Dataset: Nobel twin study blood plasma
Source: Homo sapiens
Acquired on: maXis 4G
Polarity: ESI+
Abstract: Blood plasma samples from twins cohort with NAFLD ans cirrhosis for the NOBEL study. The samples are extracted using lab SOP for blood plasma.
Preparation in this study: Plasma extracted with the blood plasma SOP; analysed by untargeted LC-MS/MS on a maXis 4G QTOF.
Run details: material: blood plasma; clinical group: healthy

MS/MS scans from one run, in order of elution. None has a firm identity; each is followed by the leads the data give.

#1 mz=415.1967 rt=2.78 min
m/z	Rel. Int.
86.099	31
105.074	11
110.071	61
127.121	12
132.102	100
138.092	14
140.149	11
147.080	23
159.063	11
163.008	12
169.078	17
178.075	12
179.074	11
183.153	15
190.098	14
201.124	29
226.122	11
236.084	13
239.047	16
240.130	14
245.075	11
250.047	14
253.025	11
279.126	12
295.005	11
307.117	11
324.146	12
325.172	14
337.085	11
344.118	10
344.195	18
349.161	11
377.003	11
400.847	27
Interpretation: Low-mass fragments fit 132.102 C6H14NO2+, 110.071 C5H8N3+.

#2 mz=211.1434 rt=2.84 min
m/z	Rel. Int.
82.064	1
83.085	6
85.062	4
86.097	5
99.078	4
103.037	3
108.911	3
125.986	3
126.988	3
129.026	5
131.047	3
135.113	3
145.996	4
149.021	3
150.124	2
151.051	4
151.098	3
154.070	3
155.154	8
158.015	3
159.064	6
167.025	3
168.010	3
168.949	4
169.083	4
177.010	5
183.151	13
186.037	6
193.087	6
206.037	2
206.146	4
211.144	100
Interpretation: Best ion formula, uncertain: C11H19N2O2+. A better scan would help confirm this.

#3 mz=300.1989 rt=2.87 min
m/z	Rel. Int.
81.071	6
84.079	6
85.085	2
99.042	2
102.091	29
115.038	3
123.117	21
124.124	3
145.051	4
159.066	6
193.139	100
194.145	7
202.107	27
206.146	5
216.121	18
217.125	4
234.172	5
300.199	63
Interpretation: Low-mass fragments fit 123.117 C9H15+, 102.091 C5H12NO+.

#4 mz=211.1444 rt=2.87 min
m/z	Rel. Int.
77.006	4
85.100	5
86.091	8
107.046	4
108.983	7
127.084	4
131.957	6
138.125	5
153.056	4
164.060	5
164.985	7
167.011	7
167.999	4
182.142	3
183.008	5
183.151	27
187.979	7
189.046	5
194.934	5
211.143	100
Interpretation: Best ion formula, uncertain: C11H19N2O2+. A better scan would help confirm this.

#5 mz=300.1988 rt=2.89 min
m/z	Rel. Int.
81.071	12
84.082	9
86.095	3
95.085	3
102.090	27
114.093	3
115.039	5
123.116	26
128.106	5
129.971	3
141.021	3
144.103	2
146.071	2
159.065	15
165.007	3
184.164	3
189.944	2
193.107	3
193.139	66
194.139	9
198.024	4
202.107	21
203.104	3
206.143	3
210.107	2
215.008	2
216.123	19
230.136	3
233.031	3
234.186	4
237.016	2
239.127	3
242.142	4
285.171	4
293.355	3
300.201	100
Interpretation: Low-mass fragments fit 123.116 C9H15+.

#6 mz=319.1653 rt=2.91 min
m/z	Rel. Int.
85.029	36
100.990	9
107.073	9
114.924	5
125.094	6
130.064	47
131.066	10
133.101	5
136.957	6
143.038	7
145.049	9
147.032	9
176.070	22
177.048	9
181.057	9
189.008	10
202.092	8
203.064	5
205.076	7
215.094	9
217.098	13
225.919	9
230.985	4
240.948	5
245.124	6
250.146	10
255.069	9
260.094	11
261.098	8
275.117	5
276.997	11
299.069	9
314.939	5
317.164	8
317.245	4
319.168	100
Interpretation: Low-mass fragments fit 133.101 C10H13+, 130.064 C9H8N+.

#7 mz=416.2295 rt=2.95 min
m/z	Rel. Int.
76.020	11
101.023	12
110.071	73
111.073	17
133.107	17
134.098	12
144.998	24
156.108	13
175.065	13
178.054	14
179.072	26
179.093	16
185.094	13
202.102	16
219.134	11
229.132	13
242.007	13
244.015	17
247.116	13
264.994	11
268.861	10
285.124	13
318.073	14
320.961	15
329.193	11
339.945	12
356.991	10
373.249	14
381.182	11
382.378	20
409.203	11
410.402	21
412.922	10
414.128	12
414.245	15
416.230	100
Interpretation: Low-mass fragments fit 110.071 C5H8N3+, 101.023 C4H5O3+.

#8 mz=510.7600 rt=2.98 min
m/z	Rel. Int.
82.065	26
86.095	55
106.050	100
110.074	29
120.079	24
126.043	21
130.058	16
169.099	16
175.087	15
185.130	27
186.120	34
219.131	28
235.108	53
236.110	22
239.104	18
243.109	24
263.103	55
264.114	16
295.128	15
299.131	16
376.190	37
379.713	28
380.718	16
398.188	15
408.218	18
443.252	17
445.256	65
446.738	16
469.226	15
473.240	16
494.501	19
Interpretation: Low-mass fragments fit 106.050 C3H8NO3+, 82.065 C5H8N+.

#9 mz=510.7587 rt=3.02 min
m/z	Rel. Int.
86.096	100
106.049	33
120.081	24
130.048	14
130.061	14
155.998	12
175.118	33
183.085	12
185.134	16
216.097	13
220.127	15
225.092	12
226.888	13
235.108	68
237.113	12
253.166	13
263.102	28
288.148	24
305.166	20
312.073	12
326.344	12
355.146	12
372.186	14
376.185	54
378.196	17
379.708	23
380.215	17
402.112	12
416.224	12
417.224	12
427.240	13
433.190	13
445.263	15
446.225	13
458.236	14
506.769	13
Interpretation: Low-mass fragments fit 120.081 C8H10N+, 106.049 C3H8NO3+, 86.096 C5H12N+.

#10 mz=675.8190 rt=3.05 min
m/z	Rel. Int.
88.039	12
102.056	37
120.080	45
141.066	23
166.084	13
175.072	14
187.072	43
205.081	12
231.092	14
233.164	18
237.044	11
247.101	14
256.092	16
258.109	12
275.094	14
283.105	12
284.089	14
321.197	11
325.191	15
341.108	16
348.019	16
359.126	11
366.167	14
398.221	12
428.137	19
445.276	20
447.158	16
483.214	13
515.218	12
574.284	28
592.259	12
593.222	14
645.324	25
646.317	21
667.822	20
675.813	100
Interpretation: Low-mass fragments fit 141.066 C6H9N2O2+, 88.039 C3H6NO2+.

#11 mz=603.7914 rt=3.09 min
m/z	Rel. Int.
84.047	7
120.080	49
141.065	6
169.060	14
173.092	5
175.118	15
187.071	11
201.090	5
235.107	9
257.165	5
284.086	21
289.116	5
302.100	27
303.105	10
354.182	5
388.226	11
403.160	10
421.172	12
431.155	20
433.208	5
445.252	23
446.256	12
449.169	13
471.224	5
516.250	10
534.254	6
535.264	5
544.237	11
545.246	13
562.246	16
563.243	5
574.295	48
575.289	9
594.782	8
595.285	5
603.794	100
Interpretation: Low-mass fragments fit 173.092 C7H13N2O3+, 169.060 C7H9N2O3+, 141.065 C6H9N2O2+, 120.080 C8H10N+.

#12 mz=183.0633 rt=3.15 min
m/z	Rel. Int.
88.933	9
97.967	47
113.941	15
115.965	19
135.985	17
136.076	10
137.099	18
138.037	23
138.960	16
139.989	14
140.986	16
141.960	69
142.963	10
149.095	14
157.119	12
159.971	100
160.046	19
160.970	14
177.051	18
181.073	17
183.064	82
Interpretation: Reads as inorganic or metal-containing ion. A better scan would help confirm this.

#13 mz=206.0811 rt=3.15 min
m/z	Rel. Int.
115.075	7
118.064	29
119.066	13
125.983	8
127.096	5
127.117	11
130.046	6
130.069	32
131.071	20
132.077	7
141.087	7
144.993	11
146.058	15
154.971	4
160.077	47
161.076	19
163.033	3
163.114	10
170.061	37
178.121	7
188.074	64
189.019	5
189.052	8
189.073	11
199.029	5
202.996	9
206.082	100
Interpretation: The ion is C11H12NO3+. A better scan would help confirm this.

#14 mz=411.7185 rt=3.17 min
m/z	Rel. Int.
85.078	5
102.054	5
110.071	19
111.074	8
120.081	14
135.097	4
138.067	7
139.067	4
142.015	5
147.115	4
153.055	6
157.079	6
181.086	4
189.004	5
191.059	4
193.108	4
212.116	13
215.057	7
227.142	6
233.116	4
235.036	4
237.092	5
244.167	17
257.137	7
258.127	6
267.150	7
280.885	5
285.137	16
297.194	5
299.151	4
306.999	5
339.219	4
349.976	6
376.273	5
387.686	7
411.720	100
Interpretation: Low-mass fragments fit 153.055 C8H9O3+, 110.071 C5H8N3+.

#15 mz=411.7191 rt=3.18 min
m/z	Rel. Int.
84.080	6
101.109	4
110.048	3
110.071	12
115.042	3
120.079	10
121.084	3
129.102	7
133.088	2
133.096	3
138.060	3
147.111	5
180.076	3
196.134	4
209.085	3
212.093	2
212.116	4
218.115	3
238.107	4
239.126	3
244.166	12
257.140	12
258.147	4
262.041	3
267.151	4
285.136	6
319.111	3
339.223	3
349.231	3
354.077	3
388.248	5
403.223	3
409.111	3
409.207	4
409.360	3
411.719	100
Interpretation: Low-mass fragments fit 110.071 C5H8N3+, 84.080 C5H10N+.

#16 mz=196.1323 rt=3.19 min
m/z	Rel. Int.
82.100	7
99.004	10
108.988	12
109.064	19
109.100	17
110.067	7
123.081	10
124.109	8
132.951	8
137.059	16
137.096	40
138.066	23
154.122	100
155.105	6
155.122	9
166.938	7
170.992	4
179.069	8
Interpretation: The ion is C11H18NO2+. A better scan would help confirm this.
Assigned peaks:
154.122 C9H16NO+ (C2H2O lost)
137.096 C9H13O+ (C2H5NO lost)
137.059 C8H9O2+ (C3H9N lost)
123.081 C8H11O+ (C3H7NO lost)
109.064 C7H9O+ (C4H9NO lost)
